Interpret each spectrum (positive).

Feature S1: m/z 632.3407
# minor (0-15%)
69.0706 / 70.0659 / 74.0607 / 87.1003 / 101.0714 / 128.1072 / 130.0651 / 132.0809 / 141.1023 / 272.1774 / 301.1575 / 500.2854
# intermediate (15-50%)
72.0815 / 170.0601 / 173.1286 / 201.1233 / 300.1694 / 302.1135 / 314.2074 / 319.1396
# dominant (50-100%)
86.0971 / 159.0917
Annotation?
Tentative composition C30H46N7O8+. CE 27.5.
Annotated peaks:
319.1396: C14H23O8+
314.2074: C15H28N3O4+
302.1135: C15H16N3O4+
201.1233: C9H17N2O3+
173.1286: C8H17N2O2+
170.0601: C11H8NO+
159.0917: C10H11N2+
141.1023: C7H13N2O+
132.0809: C9H10N+
130.0651: C9H8N+
128.1072: C7H14NO+
101.0714: C4H9N2O+
86.0971: C5H12N+
74.0607: C3H8NO+
72.0815: C4H10N+
70.0659: C4H8N+
69.0706: C5H9+
Chance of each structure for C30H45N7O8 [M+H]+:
CCC(C)C(N)C(=O)NC(C(=O)NC(C(=O)NC(CC(N)=O)C(=O)NC(Cc1c[nH]c2ccccc12)C(=O)O)C(C)O)C(C)C 19%
other 81%

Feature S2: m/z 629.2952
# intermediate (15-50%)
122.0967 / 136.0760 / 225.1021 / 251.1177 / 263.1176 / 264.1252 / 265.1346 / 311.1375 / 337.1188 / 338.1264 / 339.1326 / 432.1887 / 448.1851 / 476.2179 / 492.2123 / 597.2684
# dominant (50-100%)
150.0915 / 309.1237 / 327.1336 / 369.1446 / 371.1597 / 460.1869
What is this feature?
Tentatively C=CC1=C(C)C(CC2=NC(=C3c4[nH]c(Cc5[nH]c(C=O)c(C)c5CC)c(C)c4C(=O)C3C(=O)OC)C(CCC(=O)O)C2C)NC1=O (C35H40N4O7, [M+H]+). Likely class: Tetrapyrroles and derivatives. CE 27.5.
Annotated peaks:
476.2179: C27H30N3O5+ (loss of C8H11NO2)
460.1869: C26H26N3O5+ (loss of C9H15NO2)
369.1446: C20H21N2O5+
339.1326: C16H21NO7+•
338.1264: C19H18N2O4+•
337.1188: C19H17N2O4+
327.1336: C18H19N2O4+
311.1375: C15H21NO6+•
309.1237: C18H17N2O3+
265.1346: C17H17N2O+
263.1176: C17H15N2O+
251.1177: C16H15N2O+
225.1021: C14H13N2O+
150.0915: C9H12NO+
136.0760: C8H10NO+
122.0967: C8H12N+
Chance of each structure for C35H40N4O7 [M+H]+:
C=CC1=C(C)C(CC2=NC(=C3c4[nH]c(Cc5[nH]c(C=O)c(C)c5CC)c(C)c4C(=O)C3C(=O)OC)C(CCC(=O)O)C2C)NC1=O 59%
other 41%

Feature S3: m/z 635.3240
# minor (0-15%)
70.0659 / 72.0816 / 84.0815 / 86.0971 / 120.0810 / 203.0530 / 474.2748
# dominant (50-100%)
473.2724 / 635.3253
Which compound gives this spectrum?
Neutral losses: C6H10O5 to 473.2724. By mass alone: 120.0810 C8H10N+, 86.0971 C5H12N+. CE 27.5.

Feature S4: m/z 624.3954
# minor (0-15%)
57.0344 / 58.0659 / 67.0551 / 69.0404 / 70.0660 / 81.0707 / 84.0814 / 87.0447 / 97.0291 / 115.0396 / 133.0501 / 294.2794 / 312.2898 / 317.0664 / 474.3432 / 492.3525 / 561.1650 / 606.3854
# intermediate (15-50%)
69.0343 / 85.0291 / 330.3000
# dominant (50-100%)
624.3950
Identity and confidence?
Tentative composition C30H58NO12+. CE 27.5.
Annotated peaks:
624.3950: C30H58NO12+ precursor
606.3854: C30H56NO11+ (loss of H2O)
474.3432: C25H48NO7+ (loss of C5H10O5)
330.3000: C19H40NO3+
312.2898: C19H38NO2+
294.2794: C19H36NO+
133.0501: C5H9O4+
115.0396: C5H7O3+
97.0291: C5H5O2+
87.0447: C4H7O2+
85.0291: C4H5O2+
84.0814: C5H10N+
81.0707: C6H9+
70.0660: C4H8N+
69.0343: C4H5O+
67.0551: C5H7+
58.0659: C3H8N+
57.0344: C3H5O+

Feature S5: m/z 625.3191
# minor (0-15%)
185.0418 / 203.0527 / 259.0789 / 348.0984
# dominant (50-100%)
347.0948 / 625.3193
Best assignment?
Tentative composition C30H50NaO12+. CE 27.5.
Annotated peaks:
625.3193: C30H50NaO12+ precursor
347.0948: C12H20NaO10+
259.0789: C9H16NaO7+
203.0527: C6H12NaO6+

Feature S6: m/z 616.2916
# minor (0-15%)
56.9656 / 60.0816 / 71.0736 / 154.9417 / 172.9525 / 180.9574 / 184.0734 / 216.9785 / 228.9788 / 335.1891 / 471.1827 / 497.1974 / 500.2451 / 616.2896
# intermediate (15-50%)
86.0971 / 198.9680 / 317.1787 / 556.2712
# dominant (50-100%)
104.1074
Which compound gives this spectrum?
Neutral losses: C2H4O2 to 556.2712. By mass alone: 104.1074 C5H14NO+, 86.0971 C5H12N+. Often a marker: 104.1074 (choline); isomers are possible. CE 27.5.

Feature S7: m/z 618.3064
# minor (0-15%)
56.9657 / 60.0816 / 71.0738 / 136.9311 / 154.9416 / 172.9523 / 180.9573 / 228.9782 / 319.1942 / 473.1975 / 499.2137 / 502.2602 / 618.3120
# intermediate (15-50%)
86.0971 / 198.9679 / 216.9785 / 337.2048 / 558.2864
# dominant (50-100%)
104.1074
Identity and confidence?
Neutral losses: C2H4O2 to 558.2864. By mass alone: 104.1074 C5H14NO+, 86.0971 C5H12N+. Often a marker: 104.1074 (choline), 86.0971 (leucine or isoleucine immonium); isomers are possible. CE 27.5.

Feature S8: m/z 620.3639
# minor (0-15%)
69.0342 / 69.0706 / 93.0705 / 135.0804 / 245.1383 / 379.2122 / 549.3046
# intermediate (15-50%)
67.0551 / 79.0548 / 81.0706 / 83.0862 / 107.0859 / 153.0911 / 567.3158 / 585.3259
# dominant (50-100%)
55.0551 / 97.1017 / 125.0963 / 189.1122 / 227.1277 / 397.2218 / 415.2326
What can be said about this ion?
Tentative composition C30H54NO12+. CE 27.5.
Annotated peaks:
567.3158: C30H47O10+ (loss of 2 H2O + NH3)
415.2326: C21H35O8+
397.2218: C21H33O7+
245.1383: C12H21O5+
227.1277: C12H19O4+
189.1122: C9H17O4+
153.0911: C9H13O2+
135.0804: C9H11O+
125.0963: C8H13O+
107.0859: C8H11+
97.1017: C7H13+
93.0705: C7H9+
83.0862: C6H11+
81.0706: C6H9+
79.0548: C6H7+
69.0706: C5H9+
69.0342: C4H5O+
67.0551: C5H7+
55.0551: C4H7+

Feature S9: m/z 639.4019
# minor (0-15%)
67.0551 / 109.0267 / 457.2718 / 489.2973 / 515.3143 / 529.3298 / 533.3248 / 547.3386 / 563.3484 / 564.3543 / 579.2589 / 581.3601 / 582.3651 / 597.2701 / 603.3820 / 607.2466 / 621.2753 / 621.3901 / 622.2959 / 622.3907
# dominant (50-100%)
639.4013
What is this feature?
Tentative composition C40H56NaO5+. CE 27.5.

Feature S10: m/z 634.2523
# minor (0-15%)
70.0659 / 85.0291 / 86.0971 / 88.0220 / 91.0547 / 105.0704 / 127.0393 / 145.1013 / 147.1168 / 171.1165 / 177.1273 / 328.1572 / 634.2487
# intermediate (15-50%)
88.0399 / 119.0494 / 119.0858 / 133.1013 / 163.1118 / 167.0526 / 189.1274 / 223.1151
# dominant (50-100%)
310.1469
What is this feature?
Neutral losses: C12H20O10 to 310.1469. By mass alone: 163.1118 C11H15O+, 147.1168 C11H15+, 145.1013 C11H13+, 133.1013 C10H13+, 127.0393 C6H7O3+, 119.0858 C9H11+, 105.0704 C8H9+, 91.0547 C7H7+, 88.0399 C3H6NO2+, 86.0971 C5H12N+, 85.0291 C4H5O2+. CE 27.5.

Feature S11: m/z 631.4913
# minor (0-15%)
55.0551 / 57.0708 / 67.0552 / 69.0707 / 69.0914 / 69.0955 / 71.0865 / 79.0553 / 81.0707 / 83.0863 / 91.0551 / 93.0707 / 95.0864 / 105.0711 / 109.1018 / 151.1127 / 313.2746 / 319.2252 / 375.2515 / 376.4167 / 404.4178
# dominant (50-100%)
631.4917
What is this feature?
Tentative composition C37H68NaO6+. CE 27.5.
Annotated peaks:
631.4917: C37H68NaO6+ precursor
375.2515: C21H36NaO4+
319.2252: C18H32NaO3+
313.2746: C19H37O3+
151.1127: C10H15O+
109.1018: C8H13+
95.0864: C7H11+
93.0707: C7H9+
91.0551: C7H7+
83.0863: C6H11+
81.0707: C6H9+
79.0553: C6H7+
71.0865: C5H11+
69.0707: C5H9+
67.0552: C5H7+
57.0708: C4H9+
55.0551: C4H7+

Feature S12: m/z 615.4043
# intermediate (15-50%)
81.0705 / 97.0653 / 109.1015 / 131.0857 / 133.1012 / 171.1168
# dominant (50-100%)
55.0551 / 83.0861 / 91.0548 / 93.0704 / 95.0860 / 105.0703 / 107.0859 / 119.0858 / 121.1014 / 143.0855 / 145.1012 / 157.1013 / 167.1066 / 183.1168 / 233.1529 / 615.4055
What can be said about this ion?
Likely formula C40H54O5 ([M+H]+, ion C40H55O5+). Likely class: Prenol lipids. CE 27.5.
Annotated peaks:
615.4055: C40H55O5+ precursor
183.1168: C14H15+
171.1168: C13H15+
167.1066: C10H15O2+
157.1013: C12H13+
145.1012: C11H13+
143.0855: C11H11+
133.1012: C10H13+
131.0857: C10H11+
121.1014: C9H13+
119.0858: C9H11+
109.1015: C8H13+
107.0859: C8H11+
105.0703: C8H9+
97.0653: C6H9O+
95.0860: C7H11+
93.0704: C7H9+
91.0548: C7H7+
83.0861: C6H11+
81.0705: C6H9+
55.0551: C4H7+

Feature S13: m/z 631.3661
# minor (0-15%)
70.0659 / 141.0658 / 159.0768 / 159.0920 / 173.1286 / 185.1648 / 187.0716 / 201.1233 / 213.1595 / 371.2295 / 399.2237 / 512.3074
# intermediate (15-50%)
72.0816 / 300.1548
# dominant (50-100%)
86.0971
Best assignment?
Tentative composition C28H51N6O10+. CE 27.5.
Annotated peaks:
300.1548: C11H20N6O4+•
213.1595: C11H21N2O2+
201.1233: C9H17N2O3+
187.0716: C7H11N2O4+
185.1648: C10H21N2O+
159.0920: C10H11N2+
159.0768: C6H11N2O3+
141.0658: C6H9N2O2+
86.0971: C5H12N+
72.0816: C4H10N+
70.0659: C4H8N+

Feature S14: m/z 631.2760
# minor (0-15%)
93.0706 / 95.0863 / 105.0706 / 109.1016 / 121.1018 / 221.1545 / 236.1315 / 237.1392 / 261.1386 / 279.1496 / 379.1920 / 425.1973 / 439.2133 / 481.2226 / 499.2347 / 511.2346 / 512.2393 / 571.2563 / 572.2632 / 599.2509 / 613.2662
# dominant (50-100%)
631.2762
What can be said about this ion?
Tentative composition C34H39N4O8+. CE 27.5.
Annotated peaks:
631.2762: C34H39N4O8+ precursor
613.2662: C34H37N4O7+ (loss of H2O)
599.2509: C33H35N4O7+ (loss of CH4O)
572.2632: C32H36N4O6+•
571.2563: C32H35N4O6+ (loss of C2H4O2)
499.2347: C29H31N4O4+ (loss of C5H8O4)
481.2226: C28H33O7+ (loss of C6H6N4O)
279.1496: C18H19N2O+
261.1386: C18H17N2+
237.1392: C16H17N2+
236.1315: C16H16N2+•
221.1545: C14H21O2+
121.1018: C9H13+
109.1016: C8H13+
105.0706: C8H9+
95.0863: C7H11+
93.0706: C7H9+

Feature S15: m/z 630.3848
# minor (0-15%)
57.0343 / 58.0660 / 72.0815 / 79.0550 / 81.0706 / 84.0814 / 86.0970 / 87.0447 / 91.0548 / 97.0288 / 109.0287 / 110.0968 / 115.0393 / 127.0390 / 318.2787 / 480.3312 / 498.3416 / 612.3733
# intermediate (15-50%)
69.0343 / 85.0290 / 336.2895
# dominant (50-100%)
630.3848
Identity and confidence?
Tentative composition C32H56NO11+. CE 27.5.
Annotated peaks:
630.3848: C32H56NO11+ precursor
336.2895: C21H38NO2+
127.0390: C6H7O3+
115.0393: C5H7O3+
110.0968: C7H12N+
109.0287: C6H5O2+
97.0288: C5H5O2+
91.0548: C7H7+
87.0447: C4H7O2+
86.0970: C5H12N+
85.0290: C4H5O2+
84.0814: C5H10N+
81.0706: C6H9+
79.0550: C6H7+
72.0815: C4H10N+
69.0343: C4H5O+
58.0660: C3H8N+
57.0343: C3H5O+

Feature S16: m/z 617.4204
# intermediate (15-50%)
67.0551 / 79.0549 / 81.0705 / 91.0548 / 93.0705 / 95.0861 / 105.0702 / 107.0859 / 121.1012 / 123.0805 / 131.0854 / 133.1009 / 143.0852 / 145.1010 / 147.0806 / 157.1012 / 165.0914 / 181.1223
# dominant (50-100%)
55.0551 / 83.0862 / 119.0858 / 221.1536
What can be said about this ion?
Tentative composition C40H57O5+. CE 27.5.
Annotated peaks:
221.1536: C14H21O2+
181.1223: C11H17O2+
165.0914: C10H13O2+
157.1012: C12H13+
147.0806: C10H11O+
145.1010: C11H13+
143.0852: C11H11+
133.1009: C10H13+
131.0854: C10H11+
123.0805: C8H11O+
121.1012: C9H13+
119.0858: C9H11+
107.0859: C8H11+
105.0702: C8H9+
95.0861: C7H11+
93.0705: C7H9+
91.0548: C7H7+
83.0862: C6H11+
81.0705: C6H9+
79.0549: C6H7+
67.0551: C5H7+
55.0551: C4H7+

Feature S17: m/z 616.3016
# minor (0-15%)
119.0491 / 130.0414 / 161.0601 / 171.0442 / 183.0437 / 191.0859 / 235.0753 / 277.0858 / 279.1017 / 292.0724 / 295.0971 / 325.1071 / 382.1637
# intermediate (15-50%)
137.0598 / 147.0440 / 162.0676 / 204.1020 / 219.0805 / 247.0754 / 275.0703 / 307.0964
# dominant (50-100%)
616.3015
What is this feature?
Candidate ion formulas, none certain: C35H42N3O7+ 0.21. CE 27.5.

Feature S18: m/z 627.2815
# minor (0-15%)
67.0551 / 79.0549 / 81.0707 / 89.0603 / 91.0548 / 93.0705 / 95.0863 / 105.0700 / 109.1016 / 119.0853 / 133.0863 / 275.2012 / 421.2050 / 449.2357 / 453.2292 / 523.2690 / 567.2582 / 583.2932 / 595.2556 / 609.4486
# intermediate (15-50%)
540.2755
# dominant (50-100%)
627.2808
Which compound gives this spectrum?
Neutral losses: CH4O to 595.2556, CO2 to 583.2932. By mass alone: 133.0863 C6H13O3+, 119.0853 C9H11+, 109.1016 C8H13+, 105.0700 C8H9+, 93.0705 C7H9+, 91.0548 C7H7+, 89.0603 C4H9O2+, 79.0549 C6H7+. Often a marker: 133.0863 (polyethylene glycol unit), 91.0548 (benzyl or tropylium), 89.0603 (polyethylene glycol unit); isomers are possible. CE 27.5.

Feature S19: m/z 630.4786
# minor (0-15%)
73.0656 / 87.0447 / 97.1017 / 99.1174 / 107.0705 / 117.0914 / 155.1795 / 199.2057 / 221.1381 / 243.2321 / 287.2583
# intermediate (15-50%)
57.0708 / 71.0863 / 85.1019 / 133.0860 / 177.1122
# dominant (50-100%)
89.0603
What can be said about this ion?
[M+NH4]+ of C31H64O11; a weak lead is CCCCCCCCCCCOCCOCCOCCOCCOCCOCCOCCOCCOCCOCCO or something close to it. Likely class: Organooxygen compounds. CE 27.5.
Annotated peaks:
287.2583: C17H35O3+
243.2321: C15H31O2+
177.1122: C8H17O4+
155.1795: C11H23+
133.0860: C6H13O3+
117.0914: C6H13O2+
99.1174: C7H15+
89.0603: C4H9O2+
87.0447: C4H7O2+
85.1019: C6H13+
73.0656: C4H9O+
71.0863: C5H11+
57.0708: C4H9+
Chance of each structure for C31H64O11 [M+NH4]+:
CCCCCCCCCCCOCCOCCOCCOCCOCCOCCOCCOCCOCCOCCO 61%
other 39%

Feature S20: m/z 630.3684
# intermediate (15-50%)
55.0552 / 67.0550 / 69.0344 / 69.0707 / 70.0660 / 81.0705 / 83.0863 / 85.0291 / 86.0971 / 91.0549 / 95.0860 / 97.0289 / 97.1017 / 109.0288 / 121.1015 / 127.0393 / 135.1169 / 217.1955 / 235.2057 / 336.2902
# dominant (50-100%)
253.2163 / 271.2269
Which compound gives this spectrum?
By mass alone: 135.1169 C10H15+, 127.0393 C6H7O3+, 121.1015 C9H13+, 109.0288 C6H5O2+, 97.1017 C7H13+, 97.0289 C5H5O2+, 95.0860 C7H11+, 91.0549 C7H7+, 86.0971 C5H12N+, 85.0291 C4H5O2+, 81.0705 C6H9+. Often a marker: 91.0549 (benzyl or tropylium), 86.0971 (leucine or isoleucine immonium); isomers are possible. CE 27.5.

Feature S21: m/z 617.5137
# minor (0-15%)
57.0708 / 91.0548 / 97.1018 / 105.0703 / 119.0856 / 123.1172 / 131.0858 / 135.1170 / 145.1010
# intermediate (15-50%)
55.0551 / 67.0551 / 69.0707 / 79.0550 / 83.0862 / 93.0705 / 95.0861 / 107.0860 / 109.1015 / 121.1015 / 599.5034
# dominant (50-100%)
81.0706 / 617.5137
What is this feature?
Tentative composition C39H69O5+. CE 27.5.
Annotated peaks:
617.5137: C39H69O5+ precursor
599.5034: C39H67O4+ (loss of H2O)
145.1010: C11H13+
135.1170: C10H15+
131.0858: C10H11+
123.1172: C9H15+
121.1015: C9H13+
119.0856: C9H11+
109.1015: C8H13+
107.0860: C8H11+
105.0703: C8H9+
97.1018: C7H13+
95.0861: C7H11+
93.0705: C7H9+
91.0548: C7H7+
83.0862: C6H11+
81.0706: C6H9+
79.0550: C6H7+
69.0707: C5H9+
67.0551: C5H7+
57.0708: C4H9+
55.0551: C4H7+

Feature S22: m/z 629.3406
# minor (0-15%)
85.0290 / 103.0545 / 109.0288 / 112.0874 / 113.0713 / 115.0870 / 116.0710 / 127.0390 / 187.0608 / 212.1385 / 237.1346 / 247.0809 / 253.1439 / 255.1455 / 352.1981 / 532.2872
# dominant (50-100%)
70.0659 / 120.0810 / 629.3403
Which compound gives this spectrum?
Tentative composition C30H45N8O7+. CE 27.5.
Annotated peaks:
629.3403: C30H45N8O7+ precursor
352.1981: C16H26N5O4+
255.1455: C11H19N4O3+
253.1439: C14H21O4+
247.0809: C10H15O7+
127.0390: C6H7O3+
120.0810: C8H10N+
116.0710: C5H10NO2+
115.0870: C5H11N2O+
113.0713: C5H9N2O+
112.0874: C5H10N3+
109.0288: C6H5O2+
103.0545: C8H7+
85.0290: C4H5O2+
70.0659: C4H8N+
